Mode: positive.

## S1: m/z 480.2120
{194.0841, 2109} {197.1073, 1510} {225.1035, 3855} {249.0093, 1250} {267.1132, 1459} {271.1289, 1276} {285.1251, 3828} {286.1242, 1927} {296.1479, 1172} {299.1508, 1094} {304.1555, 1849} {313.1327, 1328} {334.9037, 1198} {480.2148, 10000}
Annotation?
No confident match or formula. Eluted at 2.5 min.

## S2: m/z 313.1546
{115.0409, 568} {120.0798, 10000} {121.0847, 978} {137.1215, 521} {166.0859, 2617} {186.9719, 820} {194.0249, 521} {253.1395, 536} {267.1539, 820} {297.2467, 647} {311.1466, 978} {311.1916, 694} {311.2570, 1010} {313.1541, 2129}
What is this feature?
[M+H]+ of C18H20N2O3; a weak lead is Phe-Phe, NC(Cc1ccccc1)C(=O)NC(Cc1ccccc1)C(=O)O or something close to it. Class: Carboxylic acids and derivatives. Eluted at 2.4 min.
Peaks: 120.0798 C8H10N+ | 166.0859 C9H12NO2+ | 313.1541 C18H21N2O3+ (precursor)
Chance of each structure for C18H20N2O3 [M+H]+: Phe-Phe, NC(Cc1ccccc1)C(=O)NC(Cc1ccccc1)C(=O)O (0.58) | Cc1ccc(NC(=O)NC(Cc2ccccc2)C(=O)O)cc1C (0.04) | something else (0.38)

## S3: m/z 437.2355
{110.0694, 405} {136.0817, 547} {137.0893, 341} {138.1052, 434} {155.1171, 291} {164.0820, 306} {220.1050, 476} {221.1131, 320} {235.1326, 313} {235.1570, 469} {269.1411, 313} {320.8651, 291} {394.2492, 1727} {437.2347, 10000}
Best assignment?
Ion formula C18H38NaO10+; adduct and structure open. This ion alone may not settle the call. Eluted at 2.1 min.

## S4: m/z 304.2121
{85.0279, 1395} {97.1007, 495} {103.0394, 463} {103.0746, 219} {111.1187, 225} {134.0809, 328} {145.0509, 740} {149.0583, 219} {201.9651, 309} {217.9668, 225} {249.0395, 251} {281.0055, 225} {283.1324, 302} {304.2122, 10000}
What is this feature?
Best ion formula, uncertain: C15H30NO5+. Eluted at 2.5 min.

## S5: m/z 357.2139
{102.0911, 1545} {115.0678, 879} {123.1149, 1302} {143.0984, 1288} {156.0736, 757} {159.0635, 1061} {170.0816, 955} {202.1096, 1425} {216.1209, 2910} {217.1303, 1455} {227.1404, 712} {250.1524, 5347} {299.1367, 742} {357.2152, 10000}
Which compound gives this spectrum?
Fragments with one fitting formula: 170.0816 C8H12NO3+, 102.0911 C5H12NO+. Eluted at 2.7 min.

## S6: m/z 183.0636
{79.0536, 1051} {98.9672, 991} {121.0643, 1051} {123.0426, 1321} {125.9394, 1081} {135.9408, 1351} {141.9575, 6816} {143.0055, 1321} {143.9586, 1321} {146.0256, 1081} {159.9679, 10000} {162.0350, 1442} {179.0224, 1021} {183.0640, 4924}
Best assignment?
Likely inorganic or metal-containing ion. A better scan would help confirm this. Eluted at 2.4 min.

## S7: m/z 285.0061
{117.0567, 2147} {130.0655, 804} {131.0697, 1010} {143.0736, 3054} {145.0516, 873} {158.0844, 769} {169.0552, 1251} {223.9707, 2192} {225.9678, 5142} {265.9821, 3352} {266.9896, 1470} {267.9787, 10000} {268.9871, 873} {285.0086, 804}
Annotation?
Precursor loses NH3 to 267.9787. Eluted at 2.2 min.

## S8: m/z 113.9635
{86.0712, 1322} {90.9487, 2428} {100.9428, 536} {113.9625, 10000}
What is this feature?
Likely iron adduct ion: FeC2H4NO+. A better scan would help confirm this. Eluted at 2.9 min.

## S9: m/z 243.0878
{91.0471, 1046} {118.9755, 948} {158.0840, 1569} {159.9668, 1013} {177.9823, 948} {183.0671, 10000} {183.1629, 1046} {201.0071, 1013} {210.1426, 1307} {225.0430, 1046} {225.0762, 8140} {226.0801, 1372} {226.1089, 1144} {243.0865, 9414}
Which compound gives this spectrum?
Likely formula C12H10N4O2 ([M+H]+, ion C12H11N4O2+). Eluted at 2.3 min.
Peaks: 158.0840 C10H10N2+• | 183.0671 C10H7N4+ | 225.0762 C12H9N4O+ | 243.0865 C12H11N4O2+ (precursor)
Chance of each structure for C12H10N4O2 [M+H]+: 3-([1,2,4]triazolo[4,3-a]quinoxalin-1-yl)propanoic acid, O=C(O)CCc1nnc2cnc3ccccc3n12 (0.14) | CC(=O)OCc1nnc2c3ccccc3cnn12 (in silico) (0.03) | 2,3-di(pyrazol-1-yl)benzene-1,4-diol, Oc1ccc(O)c(-n2cccn2)c1-n1cccn1 (0.03) | something else (0.80)

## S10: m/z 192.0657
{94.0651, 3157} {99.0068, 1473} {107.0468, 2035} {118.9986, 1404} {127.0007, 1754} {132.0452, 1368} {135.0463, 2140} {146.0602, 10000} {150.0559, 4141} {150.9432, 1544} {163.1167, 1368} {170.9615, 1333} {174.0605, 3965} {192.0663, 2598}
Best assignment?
Ion formula C10H10NO3+; adduct and structure open. Much of the strong signal is not assigned to this ion. Eluted at 2.9 min.

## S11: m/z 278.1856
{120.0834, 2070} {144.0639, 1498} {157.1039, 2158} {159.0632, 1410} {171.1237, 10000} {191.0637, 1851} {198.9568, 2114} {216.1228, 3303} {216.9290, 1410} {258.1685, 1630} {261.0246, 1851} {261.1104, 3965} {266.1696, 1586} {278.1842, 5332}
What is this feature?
No confident match or formula. Eluted at 2.2 min.

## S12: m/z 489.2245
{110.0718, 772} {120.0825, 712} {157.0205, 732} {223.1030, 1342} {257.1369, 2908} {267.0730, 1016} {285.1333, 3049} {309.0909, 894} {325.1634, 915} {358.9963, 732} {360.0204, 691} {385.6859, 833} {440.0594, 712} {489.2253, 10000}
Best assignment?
Best ion formula, uncertain: C26H29N6O4+. Eluted at 2.2 min.

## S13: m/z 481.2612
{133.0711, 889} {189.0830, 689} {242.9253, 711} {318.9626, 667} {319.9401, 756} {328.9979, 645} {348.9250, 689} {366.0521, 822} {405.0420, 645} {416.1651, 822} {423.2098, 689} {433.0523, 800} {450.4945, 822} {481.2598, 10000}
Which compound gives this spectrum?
Best ion formula, uncertain: C20H42NaO11+. This ion alone may not settle the call. Eluted at 2.3 min.

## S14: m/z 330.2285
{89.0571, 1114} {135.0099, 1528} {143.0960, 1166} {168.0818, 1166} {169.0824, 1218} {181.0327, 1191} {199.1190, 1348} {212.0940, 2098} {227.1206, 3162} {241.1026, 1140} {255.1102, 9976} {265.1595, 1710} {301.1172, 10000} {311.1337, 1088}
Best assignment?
Best ion formula, uncertain: C17H32NO5+. A better scan would help confirm this. Much of the strong signal is not assigned to this ion. Eluted at 3.2 min.

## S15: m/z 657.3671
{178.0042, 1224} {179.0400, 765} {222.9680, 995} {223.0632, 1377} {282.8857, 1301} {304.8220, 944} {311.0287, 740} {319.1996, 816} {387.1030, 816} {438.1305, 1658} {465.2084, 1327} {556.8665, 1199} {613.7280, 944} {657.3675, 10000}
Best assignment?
Best ion formula, uncertain: C28H58NaO15+. This ion alone may not settle the call. Eluted at 2.8 min.

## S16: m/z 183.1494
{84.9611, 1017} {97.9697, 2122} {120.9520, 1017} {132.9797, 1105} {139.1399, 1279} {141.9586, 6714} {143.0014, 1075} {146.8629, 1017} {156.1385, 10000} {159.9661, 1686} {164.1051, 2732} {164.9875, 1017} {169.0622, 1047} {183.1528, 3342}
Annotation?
Best ion formula, uncertain: C10H19N2O+. Much of the strong signal is not assigned to this ion. Eluted at 3.1 min.

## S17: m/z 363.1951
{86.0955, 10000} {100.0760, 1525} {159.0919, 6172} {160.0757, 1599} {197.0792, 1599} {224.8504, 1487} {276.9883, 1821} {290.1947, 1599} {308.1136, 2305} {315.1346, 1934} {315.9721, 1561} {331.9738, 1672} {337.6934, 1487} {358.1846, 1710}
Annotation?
Fragments with one fitting formula: 159.0919 C10H11N2+, 100.0760 C5H10NO+. Eluted at 2.7 min.

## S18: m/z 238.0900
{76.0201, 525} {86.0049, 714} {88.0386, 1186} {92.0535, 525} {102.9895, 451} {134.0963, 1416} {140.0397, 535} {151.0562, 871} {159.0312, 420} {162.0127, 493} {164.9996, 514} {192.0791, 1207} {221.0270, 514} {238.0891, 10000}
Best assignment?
Best ion formula, uncertain: C12H16NO2S+. Eluted at 2.9 min.

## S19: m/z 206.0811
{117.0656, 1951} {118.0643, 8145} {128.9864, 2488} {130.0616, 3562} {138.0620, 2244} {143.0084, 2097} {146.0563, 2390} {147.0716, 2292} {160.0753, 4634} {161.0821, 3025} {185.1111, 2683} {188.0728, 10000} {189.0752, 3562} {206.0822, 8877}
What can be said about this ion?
Ion formula C11H12NO3+; adduct and structure open. Eluted at 2.4 min.

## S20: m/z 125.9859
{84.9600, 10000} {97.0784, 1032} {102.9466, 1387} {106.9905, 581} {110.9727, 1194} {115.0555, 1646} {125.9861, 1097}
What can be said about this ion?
Likely inorganic or metal-containing ion. Eluted at 2.4 min.

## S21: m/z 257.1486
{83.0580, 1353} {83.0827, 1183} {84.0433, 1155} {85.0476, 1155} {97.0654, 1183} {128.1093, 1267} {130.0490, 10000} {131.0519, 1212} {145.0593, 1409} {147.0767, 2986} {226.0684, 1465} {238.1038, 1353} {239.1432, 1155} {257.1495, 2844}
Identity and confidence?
Ion formula C12H21N2O4+; adduct and structure open. A better scan would help confirm this. Eluted at 2.3 min.
Peaks: 84.0433 C4H6NO+ | 97.0654 C6H9O+ | 130.0490 C5H8NO3+ | 147.0767 C5H11N2O3+ | 257.1495 C12H21N2O4+ (precursor)

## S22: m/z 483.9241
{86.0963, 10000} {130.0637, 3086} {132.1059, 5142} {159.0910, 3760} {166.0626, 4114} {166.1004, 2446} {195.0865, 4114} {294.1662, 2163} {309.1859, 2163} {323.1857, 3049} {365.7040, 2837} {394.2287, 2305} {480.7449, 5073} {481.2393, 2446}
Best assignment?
Fragments with one fitting formula: 159.0910 C10H11N2+, 86.0963 C5H12N+. Eluted at 2.7 min.

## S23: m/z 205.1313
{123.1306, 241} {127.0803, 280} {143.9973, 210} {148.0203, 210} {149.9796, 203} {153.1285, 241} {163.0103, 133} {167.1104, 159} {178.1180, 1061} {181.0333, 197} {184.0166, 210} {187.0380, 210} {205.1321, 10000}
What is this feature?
Ion formula C10H18N2NaO+; adduct and structure open. A better scan would help confirm this. Eluted at 3.1 min.

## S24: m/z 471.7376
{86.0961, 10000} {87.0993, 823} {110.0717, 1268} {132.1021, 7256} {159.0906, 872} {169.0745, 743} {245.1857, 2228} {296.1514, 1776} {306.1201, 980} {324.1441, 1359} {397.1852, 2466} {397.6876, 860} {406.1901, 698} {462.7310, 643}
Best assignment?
Fragments with one fitting formula: 132.1021 C6H14NO2+, 86.0961 C5H12N+. Eluted at 2.7 min.

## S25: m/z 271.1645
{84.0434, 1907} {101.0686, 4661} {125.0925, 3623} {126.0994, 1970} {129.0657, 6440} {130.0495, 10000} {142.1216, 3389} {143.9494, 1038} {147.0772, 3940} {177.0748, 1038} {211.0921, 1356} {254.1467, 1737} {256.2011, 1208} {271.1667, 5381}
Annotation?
Precursor loses C5H7NO3 to 142.1216. Fragments with one fitting formula: 130.0495 C5H8NO3+, 129.0657 C5H9N2O2+. Eluted at 2.9 min.

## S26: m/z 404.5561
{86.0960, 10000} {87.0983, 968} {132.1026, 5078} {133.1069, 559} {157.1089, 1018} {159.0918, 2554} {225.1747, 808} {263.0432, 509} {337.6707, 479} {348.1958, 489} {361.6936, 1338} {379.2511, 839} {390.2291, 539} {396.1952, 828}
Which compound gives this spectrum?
Fragments with one fitting formula: 159.0918 C10H11N2+, 86.0960 C5H12N+. Eluted at 2.9 min.

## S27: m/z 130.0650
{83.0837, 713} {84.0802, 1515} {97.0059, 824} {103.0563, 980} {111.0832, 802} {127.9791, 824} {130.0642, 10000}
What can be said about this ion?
Ion formula C9H8N+; adduct and structure open. Possibly formed in the source. Eluted at 2.8 min.

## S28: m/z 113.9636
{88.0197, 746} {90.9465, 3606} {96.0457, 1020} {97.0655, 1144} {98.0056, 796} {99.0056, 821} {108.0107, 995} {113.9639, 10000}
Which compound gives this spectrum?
Likely iron adduct ion: FeC2H4NO+. A better scan would help confirm this. Eluted at 2.4 min.

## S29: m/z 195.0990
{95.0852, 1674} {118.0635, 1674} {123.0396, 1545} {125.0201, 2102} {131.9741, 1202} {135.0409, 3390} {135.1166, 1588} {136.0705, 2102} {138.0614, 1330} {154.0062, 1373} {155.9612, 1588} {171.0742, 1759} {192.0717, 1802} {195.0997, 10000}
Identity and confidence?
Best ion formula, uncertain: C9H16NaO3+. A better scan would help confirm this. Eluted at 3.3 min.

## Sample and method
Organism or sample type: Homo sapiens
Acquired on: maXis 4G
Preparation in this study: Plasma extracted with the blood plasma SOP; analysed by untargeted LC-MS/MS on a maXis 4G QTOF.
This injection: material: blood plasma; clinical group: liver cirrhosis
Project: Nobel twin study blood plasma
